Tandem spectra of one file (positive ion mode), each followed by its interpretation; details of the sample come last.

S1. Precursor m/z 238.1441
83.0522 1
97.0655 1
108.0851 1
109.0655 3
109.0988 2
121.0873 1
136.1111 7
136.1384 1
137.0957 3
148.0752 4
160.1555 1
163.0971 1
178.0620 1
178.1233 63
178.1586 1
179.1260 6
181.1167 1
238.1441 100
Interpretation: C13H20NO3+; most likely C13H19NO3 as [M+H]+. No structure assigned. RT 5.7 min.
Fragment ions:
  238.1441 = C13H20NO3+ precursor
  178.1233 = C11H16NO+ (loss of C2H4O2)
  148.0752 = C9H10NO+ (loss of C4H10O2)
  137.0957 = C9H13O+
  136.1111 = C9H14N+
  109.0655 = C7H9O+

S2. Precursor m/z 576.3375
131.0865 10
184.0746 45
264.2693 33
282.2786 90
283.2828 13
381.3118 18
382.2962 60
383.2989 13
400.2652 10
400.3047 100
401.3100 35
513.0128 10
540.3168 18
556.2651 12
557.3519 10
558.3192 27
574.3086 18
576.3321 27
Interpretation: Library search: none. Formula: undetermined. Neutral losses: 2 H2O to 540.3168, C6H8O6 to 400.3047. RT 5.7 min.

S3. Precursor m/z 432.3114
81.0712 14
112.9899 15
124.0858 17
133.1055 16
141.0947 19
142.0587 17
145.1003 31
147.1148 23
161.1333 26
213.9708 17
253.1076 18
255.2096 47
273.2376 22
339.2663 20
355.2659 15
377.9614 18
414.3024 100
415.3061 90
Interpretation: Ion formula C26H42NO4+; adduct and structure open. RT 5.6 min.

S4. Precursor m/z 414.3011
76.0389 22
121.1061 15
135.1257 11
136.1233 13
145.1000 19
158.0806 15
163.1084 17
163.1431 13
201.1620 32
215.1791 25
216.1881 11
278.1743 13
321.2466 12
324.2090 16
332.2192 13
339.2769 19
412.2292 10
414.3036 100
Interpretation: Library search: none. Formula: undetermined. By mass alone: 76.0389 C2H6NO2+. RT 5.6 min.

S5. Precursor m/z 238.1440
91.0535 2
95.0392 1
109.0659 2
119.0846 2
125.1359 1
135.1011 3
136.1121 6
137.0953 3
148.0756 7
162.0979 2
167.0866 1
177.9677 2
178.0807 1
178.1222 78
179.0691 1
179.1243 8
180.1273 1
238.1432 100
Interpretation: C13H20NO3+; most likely C13H19NO3 as [M+H]+. No structure assigned. This scan alone may not settle the call. RT 5.6 min.
Fragment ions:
  238.1432 = C13H20NO3+ precursor
  178.1222 = C11H16NO+ (loss of C2H4O2)
  148.0756 = C9H10NO+ (loss of C4H10O2)
  136.1121 = C9H14N+

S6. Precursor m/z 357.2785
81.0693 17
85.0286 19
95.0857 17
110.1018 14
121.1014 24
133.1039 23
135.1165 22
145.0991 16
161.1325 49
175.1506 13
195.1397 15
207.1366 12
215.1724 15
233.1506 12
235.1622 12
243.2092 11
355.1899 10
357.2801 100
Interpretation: Ion formula C24H37O2+; adduct and structure open. RT 5.6 min.

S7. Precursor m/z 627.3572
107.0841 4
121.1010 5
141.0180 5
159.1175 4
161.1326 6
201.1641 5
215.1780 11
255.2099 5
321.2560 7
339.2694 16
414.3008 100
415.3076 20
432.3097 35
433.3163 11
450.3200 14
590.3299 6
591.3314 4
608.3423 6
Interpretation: C32H52NO11+; most likely C32H51NO11 as [M+H]+. No structure assigned. Likely class: Steroids and steroid derivatives. The selected precursor is its M+1 isotope peak. RT 5.6 min.

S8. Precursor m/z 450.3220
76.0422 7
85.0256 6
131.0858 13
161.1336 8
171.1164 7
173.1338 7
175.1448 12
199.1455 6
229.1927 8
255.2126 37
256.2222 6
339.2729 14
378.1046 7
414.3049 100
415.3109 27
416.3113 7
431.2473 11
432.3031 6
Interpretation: Ion formula C26H44NO5+; adduct and structure open. RT 5.6 min.

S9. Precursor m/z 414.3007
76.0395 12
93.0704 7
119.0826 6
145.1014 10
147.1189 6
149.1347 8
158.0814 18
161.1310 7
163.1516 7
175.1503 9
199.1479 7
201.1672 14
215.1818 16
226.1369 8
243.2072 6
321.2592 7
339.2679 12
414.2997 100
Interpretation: Ion formula C26H40NO3+; adduct and structure open. May be an in-source fragment. RT 5.6 min.

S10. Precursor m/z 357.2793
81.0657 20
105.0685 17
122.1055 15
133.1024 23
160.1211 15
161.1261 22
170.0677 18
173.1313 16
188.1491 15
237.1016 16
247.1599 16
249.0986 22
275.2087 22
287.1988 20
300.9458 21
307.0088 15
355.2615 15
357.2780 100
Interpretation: Ion formula C24H37O2+; adduct and structure open. This scan alone may not settle the call. Much of the strong signal is not assigned to this ion. RT 5.6 min.

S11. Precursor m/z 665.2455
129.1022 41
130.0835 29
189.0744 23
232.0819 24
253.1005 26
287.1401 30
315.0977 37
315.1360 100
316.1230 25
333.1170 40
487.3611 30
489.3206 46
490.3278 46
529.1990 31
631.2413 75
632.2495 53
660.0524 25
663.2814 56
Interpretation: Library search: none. Formula: undetermined. By mass alone: 129.1022 C6H13N2O+. RT 5.7 min.

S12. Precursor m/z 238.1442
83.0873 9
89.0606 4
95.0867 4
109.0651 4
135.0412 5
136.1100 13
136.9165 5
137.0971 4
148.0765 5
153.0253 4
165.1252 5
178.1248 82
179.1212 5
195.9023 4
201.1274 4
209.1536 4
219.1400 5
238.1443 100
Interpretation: Ion formula C13H20NO3+; adduct and structure open. This scan alone may not settle the call. RT 5.6 min.

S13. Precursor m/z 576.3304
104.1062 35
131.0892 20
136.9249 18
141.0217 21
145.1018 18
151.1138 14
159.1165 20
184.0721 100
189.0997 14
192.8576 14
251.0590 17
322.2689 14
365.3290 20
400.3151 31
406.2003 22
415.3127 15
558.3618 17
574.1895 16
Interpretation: Best ion formula, uncertain: C28H51NO9P+. This scan alone may not settle the call. RT 5.8 min.

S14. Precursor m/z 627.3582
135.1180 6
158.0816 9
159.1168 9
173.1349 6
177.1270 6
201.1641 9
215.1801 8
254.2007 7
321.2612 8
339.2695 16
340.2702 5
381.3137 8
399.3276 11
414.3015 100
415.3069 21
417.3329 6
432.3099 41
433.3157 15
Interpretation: C32H52NO11+; most likely C32H51NO11 as [M+H]+. No structure assigned. Likely class: Steroids and steroid derivatives. The selected precursor is its M+1 isotope peak. RT 5.6 min.

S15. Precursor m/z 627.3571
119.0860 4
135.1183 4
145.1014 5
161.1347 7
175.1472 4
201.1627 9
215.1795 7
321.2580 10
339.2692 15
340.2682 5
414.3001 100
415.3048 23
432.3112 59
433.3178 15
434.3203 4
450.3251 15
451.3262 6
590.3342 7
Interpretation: C32H52NO11+; most likely C32H51NO11 as [M+H]+. No structure assigned. Likely class: Steroids and steroid derivatives. The selected precursor is its M+1 isotope peak. RT 5.6 min.

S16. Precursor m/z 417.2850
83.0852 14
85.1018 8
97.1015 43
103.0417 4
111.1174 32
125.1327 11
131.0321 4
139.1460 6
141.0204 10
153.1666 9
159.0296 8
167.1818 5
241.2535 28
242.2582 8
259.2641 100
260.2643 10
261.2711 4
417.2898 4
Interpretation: Best ion formula, uncertain: C22H41O7+. RT 5.8 min.
Fragment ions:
  259.2641 = C16H35O2+
  241.2535 = C16H33O+
  159.0296 = C6H7O5+
  125.1327 = C9H17+
  111.1174 = C8H15+
  97.1015 = C7H13+
  85.1018 = C6H13+
  83.0852 = C6H11+

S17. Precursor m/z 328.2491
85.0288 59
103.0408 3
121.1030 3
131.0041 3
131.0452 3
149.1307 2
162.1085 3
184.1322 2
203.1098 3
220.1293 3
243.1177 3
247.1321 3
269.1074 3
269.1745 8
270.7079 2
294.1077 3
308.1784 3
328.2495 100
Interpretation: Best ion formula, uncertain: C18H34NO4+. RT 5.6 min.
Fragment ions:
  328.2495 = C18H34NO4+ precursor
  269.1745 = C15H25O4+ (loss of C3H9N)
  85.0288 = C4H5O2+

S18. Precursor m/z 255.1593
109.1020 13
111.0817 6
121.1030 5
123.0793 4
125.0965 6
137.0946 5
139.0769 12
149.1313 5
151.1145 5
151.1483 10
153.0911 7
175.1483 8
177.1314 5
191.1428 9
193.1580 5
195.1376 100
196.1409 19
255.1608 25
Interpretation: C14H23O4+; most likely C14H22O4 as [M+H]+. No structure assigned. RT 5.8 min.
Fragment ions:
  255.1608 = C14H23O4+ precursor
  195.1376 = C12H19O2+ (loss of C2H4O2)
  193.1580 = C13H21O+ (loss of CH2O3)
  191.1428 = C13H19O+ (loss of CH2O2 + H2O)
  175.1483 = C13H19+ (loss of CH4O4)
  153.0911 = C9H13O2+
  151.1483 = C11H19+
  125.0965 = C8H13O+
  109.1020 = C8H13+

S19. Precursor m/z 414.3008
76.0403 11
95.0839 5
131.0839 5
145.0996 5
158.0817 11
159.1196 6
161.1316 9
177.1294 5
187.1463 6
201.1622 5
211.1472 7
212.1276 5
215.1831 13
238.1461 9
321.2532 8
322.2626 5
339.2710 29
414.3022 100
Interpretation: Ion formula C26H40NO3+; adduct and structure open. This scan alone may not settle the call. RT 5.5 min.

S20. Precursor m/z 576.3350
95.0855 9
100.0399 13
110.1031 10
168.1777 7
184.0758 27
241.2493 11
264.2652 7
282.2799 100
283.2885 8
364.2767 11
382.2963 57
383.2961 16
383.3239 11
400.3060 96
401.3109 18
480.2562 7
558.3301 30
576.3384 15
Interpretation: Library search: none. Formula: undetermined. By mass alone: 100.0399 C4H6NO2+, 95.0855 C7H11+. RT 5.7 min.

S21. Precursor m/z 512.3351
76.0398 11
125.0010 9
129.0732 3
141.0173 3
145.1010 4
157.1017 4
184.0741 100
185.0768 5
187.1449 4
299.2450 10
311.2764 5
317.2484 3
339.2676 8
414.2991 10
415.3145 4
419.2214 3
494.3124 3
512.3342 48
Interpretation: C24H51NO8P+; most likely C24H50NO8P as [M+H]+. No structure assigned. Likely class: Glycerophospholipids. RT 5.8 min.
Fragment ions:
  512.3342 = C24H51NO8P+ precursor
  414.2991 = C19H45NO6P+ (loss of C5H6O2)
  184.0741 = C5H15NO4P+
  157.1017 = C12H13+
  76.0398 = C2H6NO2+

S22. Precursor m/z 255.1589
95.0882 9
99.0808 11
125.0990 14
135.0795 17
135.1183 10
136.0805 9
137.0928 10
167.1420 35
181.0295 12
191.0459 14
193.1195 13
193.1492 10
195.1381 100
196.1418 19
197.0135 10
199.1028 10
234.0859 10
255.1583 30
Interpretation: Best ion formula, uncertain: C14H23O4+. RT 5.8 min.
Fragment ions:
  255.1583 = C14H23O4+ precursor
  195.1381 = C12H19O2+ (loss of C2H4O2)
  167.1420 = C11H19O+ (loss of C3H4O3)
  135.0795 = C9H11O+
  99.0808 = C6H11O+

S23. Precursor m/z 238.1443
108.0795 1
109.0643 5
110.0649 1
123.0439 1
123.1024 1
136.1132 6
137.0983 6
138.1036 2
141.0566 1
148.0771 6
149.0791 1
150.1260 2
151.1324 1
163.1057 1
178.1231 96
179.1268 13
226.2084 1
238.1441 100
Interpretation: C13H20NO3+; most likely C13H19NO3 as [M+H]+. No structure assigned. This scan alone may not settle the call. RT 5.6 min.
Fragment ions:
  238.1441 = C13H20NO3+ precursor
  178.1231 = C11H16NO+ (loss of C2H4O2)
  109.0643 = C7H9O+

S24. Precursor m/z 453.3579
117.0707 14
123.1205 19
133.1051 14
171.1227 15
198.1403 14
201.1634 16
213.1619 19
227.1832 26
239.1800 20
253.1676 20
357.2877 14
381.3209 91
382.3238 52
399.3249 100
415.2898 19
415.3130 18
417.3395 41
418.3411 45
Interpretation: Ion formula C27H49O5+; adduct and structure open. Much of the strong signal is not assigned to this ion. RT 5.7 min.

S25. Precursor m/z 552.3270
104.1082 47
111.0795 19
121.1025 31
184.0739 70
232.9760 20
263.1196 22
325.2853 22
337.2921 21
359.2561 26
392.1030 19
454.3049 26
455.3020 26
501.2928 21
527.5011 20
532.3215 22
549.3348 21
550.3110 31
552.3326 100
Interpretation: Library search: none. Formula: undetermined. Neutral losses: HF to 532.3215. RT 5.7 min.

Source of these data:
Source: Homo sapiens
MS platform: maXis 4G
Preparation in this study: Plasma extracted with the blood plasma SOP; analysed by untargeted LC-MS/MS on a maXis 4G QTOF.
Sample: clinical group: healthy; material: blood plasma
Data set: Nobel twin study blood plasma
Repository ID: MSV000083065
